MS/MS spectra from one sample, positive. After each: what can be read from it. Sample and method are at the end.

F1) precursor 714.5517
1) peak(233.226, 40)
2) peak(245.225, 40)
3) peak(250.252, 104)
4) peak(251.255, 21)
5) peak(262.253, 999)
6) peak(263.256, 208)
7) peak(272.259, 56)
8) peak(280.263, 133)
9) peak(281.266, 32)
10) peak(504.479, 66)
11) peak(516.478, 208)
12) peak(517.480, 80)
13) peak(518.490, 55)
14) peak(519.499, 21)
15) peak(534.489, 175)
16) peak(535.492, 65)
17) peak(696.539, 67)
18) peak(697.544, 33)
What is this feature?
Tentatively the lipid HexCer 34:2;O3 (C40H75NO9, [M+H]+). Estimated probability 0.53. Eluted at 598 s.
Peak assignments: m/z 250.252 C17H32N+; m/z 262.253 C18H32N+; m/z 280.263 C18H34NO+; m/z 518.490 C34H64NO2+; m/z 696.539 C40H74NO8+

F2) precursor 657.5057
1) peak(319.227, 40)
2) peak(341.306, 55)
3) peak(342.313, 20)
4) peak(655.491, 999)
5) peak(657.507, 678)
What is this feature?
The ion is C39H70NaO6+. Eluted at 647 s.

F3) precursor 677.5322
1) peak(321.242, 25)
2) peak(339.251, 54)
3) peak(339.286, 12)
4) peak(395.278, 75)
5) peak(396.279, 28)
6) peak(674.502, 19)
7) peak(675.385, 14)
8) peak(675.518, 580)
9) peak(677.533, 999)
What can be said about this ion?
The ion is C39H74NaO7+. A better scan would help confirm this. Eluted at 643 s.

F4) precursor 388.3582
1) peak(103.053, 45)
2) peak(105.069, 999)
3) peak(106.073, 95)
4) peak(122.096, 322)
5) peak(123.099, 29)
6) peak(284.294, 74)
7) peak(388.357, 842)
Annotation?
Tentatively N-(2-phenylethyl)octadecanamide, CCCCCCCCCCCCCCCCCC(=O)NCCc1ccccc1 or a related isomer (C26H45NO, [M+H]+). This structure is predicted, not taken from a compound database. Estimated probability 0.68. Eluted at 597 s.
Structure candidates for C26H45NO [M+H]+, most likely first: N-(2-phenylethyl)octadecanamide, CCCCCCCCCCCCCCCCCC(=O)NCCc1ccccc1 (in silico): 0.68; something else: 0.32
Peak assignments: m/z 103.053 C8H7+; m/z 105.069 C8H9+; m/z 122.096 C8H12N+; m/z 284.294 C18H38NO+; m/z 388.357 C26H46NO+ (precursor)

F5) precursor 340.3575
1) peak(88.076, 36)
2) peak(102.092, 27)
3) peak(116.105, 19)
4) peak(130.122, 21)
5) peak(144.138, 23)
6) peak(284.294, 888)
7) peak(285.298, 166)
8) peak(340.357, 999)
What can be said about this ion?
Tentatively N-butyloctadecanamide, CCCCCCCCCCCCCCCCCC(=O)NCCCC or a related isomer (C22H45NO, [M+H]+). Estimated probability 0.51. Eluted at 594 s.
Structure candidates for C22H45NO [M+H]+, most likely first: N-butyloctadecanamide, CCCCCCCCCCCCCCCCCC(=O)NCCCC: 0.13; something else: 0.87
Peak assignments: m/z 88.076 C4H10NO+; m/z 284.294 C18H38NO+; m/z 340.357 C22H46NO+ (precursor)

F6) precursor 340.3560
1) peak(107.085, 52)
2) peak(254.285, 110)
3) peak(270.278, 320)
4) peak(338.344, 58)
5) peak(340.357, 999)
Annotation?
Best ion formula, uncertain: C22H46NO+. A better scan would help confirm this. Estimated probability 0.70. Eluted at 590 s.
Peak assignments: m/z 107.085 C8H11+; m/z 270.278 C17H36NO+; m/z 340.357 C22H46NO+ (precursor)

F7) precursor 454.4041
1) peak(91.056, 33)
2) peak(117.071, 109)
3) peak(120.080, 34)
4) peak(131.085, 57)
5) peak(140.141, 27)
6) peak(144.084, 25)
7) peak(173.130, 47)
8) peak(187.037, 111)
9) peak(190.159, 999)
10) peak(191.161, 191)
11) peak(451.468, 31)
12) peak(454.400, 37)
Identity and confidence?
Best ion formula, uncertain: C31H52NO+. Estimated probability 0.53. Eluted at 625 s.
Structure candidates for C31H51NO [M+H]+, most likely first: CCCCCCCCC=CCCCCCCCC(=O)NC(=Cc1ccccc1)CCCCC (in silico): 0.10; something else: 0.90
Peak assignments: m/z 131.085 C10H11+; m/z 190.159 C13H20N+; m/z 454.400 C31H52NO+ (precursor)

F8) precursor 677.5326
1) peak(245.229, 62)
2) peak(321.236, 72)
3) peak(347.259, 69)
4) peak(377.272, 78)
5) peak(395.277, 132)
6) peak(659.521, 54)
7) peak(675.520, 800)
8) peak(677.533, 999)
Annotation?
Reads as inorganic or metal-containing ion. Estimated probability 0.80. Eluted at 644 s.

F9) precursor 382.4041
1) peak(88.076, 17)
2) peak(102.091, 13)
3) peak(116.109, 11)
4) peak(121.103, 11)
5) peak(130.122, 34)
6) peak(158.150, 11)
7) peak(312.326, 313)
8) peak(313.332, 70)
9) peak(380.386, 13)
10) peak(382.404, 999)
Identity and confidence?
Likely amylamine-C20:0, CCCCCCCCCCCCCCCCCCCC(=O)NCCCCC or a close isomer (C25H51NO, [M+H]+). Estimated probability 0.83. Eluted at 640 s.
Structure candidates for C25H51NO [M+H]+, most likely first: amylamine-C20:0, CCCCCCCCCCCCCCCCCCCC(=O)NCCCCC: 0.23; CCCCCCCCCCCCCCCCCCCC(=O)NCC(C)CC (in silico): 0.05; CCCCCCCCCCCCCCCCCCCC(=O)NCCC(C)C (in silico): 0.03; something else: 0.69
Peak assignments: m/z 88.076 C4H10NO+; m/z 102.091 C5H12NO+; m/z 130.122 C7H16NO+; m/z 312.326 C20H42NO+; m/z 382.404 C25H52NO+ (precursor)

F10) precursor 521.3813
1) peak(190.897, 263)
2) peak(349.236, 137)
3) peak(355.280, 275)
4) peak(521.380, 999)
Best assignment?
Best ion formula, uncertain: C29H54NaO6+. Eluted at 647 s.

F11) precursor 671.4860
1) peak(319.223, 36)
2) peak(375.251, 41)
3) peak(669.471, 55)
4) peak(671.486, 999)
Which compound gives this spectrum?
The ion is C39H68NaO7+. Estimated probability 0.91. Eluted at 608 s.
Peak assignments: m/z 319.223 C18H32NaO3+; m/z 375.251 C23H35O4+; m/z 671.486 C39H68NaO7+ (precursor)

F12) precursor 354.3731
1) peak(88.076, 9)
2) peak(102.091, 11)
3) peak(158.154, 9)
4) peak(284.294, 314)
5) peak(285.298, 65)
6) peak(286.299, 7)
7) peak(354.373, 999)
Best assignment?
Ion C23H48NO+, likely [M+H]+ of C23H47NO; structure open. Estimated probability 1.00. Eluted at 604 s.
Structure candidates for C23H47NO [M+H]+, most likely first: amylamine-C18:0, CCCCCCCCCCCCCCCCCC(=O)NCCCCC: 0.30; N-(3-methylbutyl)octadecanamide, CCCCCCCCCCCCCCCCCC(=O)NCCC(C)C: 0.14; CCCCCNC(=O)CCCCCCCCCCCCCCC(C)C (in silico): 0.05; CCCCCCCCCCCCCCCCCC(=O)NCC(C)CC (in silico): 0.04; something else: 0.47
Peak assignments: m/z 284.294 C18H38NO+; m/z 354.373 C23H48NO+ (precursor)

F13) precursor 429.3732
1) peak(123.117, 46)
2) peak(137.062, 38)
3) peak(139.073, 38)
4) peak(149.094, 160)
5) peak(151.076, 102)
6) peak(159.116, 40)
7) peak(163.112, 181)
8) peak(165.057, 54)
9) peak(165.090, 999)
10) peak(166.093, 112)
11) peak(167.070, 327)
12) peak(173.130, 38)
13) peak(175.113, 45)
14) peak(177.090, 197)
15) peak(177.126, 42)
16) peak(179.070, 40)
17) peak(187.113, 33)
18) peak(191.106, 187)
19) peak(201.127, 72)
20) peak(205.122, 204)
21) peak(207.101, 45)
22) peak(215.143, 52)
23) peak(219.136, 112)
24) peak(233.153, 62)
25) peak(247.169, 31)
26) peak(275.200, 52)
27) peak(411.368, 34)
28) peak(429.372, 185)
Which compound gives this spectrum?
Best ion formula, uncertain: C29H49O2+. Estimated probability 0.58. Eluted at 641 s.
Structure candidates, most likely first: Cc1c(C)c2c(c(C)c1O)C=CC(C)(CCCC(C)CCCC(C)CCCC(C)C)O2 as [M+H]+: 0.30; Tocopherylquinone, CC1=C(C)C(=O)C(CCC(C)(O)CCCC(C)CCCC(C)CCCC(C)C)=C(C)C1=O as [M+H-H2O]+: 0.07; something else: 0.63
Peak assignments: m/z 123.117 C9H15+; m/z 159.116 C12H15+; m/z 163.112 C11H15O+; m/z 165.090 C10H13O2+; m/z 177.090 C11H13O2+; m/z 177.126 C12H17O+; m/z 191.106 C12H15O2+; m/z 201.127 C14H17O+; m/z 205.122 C13H17O2+; m/z 215.143 C15H19O+; m/z 219.136 C14H19O2+; m/z 233.153 C15H21O2+; m/z 275.200 C18H27O2+; m/z 429.372 C29H49O2+ (precursor)

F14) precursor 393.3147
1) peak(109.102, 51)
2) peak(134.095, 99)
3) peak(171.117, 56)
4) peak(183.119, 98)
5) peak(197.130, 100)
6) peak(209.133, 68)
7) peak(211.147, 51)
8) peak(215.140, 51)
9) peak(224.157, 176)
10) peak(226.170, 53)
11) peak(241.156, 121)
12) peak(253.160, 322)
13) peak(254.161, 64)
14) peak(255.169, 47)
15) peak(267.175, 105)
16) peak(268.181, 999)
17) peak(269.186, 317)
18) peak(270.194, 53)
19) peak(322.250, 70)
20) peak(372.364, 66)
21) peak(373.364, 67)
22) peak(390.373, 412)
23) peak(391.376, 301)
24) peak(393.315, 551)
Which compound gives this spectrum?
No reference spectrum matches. No formula scored well. Fragments with one fitting formula: 171.117 C13H15+, 134.095 C9H12N+. Eluted at 627 s.

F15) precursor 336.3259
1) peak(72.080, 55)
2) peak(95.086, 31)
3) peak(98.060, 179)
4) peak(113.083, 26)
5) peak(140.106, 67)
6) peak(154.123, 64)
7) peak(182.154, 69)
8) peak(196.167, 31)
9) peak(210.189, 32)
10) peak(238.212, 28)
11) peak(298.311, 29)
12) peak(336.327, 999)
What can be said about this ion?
Tentatively the lipid FA 18:1 amide of pyrrolidine (C22H41NO, [M+H]+). Estimated probability 0.53. Eluted at 573 s.
Peak assignments: m/z 72.080 C4H10N+; m/z 95.086 C7H11+; m/z 98.060 C5H8NO+; m/z 140.106 C8H14NO+; m/z 182.154 C11H20NO+; m/z 336.327 C22H42NO+ (precursor)

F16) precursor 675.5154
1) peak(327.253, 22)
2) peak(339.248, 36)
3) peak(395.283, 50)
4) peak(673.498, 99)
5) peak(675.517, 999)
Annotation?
Best ion formula, uncertain: C39H72NaO7+. A better scan would help confirm this. Eluted at 619 s.

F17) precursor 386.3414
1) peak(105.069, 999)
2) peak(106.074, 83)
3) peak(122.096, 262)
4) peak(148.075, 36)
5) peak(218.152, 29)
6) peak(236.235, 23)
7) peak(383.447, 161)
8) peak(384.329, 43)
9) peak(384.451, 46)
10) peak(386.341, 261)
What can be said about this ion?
Tentatively the lipid FA 18:1 amide of phenethylamine (C26H43NO, [M+H]+). Estimated probability 0.65. Eluted at 573 s.
Peak assignments: m/z 105.069 C8H9+; m/z 122.096 C8H12N+; m/z 386.341 C26H44NO+ (precursor)

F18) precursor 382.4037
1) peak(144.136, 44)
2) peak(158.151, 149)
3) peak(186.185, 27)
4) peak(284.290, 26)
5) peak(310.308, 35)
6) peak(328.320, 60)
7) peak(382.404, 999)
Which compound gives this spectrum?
The ion is C25H52NO+. A better scan would help confirm this. Eluted at 636 s.

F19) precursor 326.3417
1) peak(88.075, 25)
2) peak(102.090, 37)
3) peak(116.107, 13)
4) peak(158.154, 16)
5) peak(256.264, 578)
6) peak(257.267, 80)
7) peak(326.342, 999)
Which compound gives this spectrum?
Ion C21H44NO+, likely [M+H]+ of C21H43NO; structure open. Estimated probability 1.00. Eluted at 573 s.
Structure candidates for C21H43NO [M+H]+, most likely first: amylamine-C16:0, CCCCCCCCCCCCCCCC(=O)NCCCCC: 0.16; N-(3-methylbutyl)hexadecanamide, CCCCCCCCCCCCCCCC(=O)NCCC(C)C: 0.10; CCCCCCCCCCCCCCCC(=O)NCC(C)CC (in silico): 0.06; something else: 0.68
Peak assignments: m/z 88.075 C4H10NO+; m/z 102.090 C5H12NO+; m/z 256.264 C16H34NO+; m/z 326.342 C21H44NO+ (precursor)

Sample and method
Source given for the study: food metagenome
Acquired on: maXis
Material: Chocolate_sweet_or_dark_with_almonds
Setting: solid material, frozen
Extract: ethanol-water (19:1)
Method: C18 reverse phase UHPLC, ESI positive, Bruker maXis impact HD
Dataset: GFOP - Food - Beverage - Data set 1
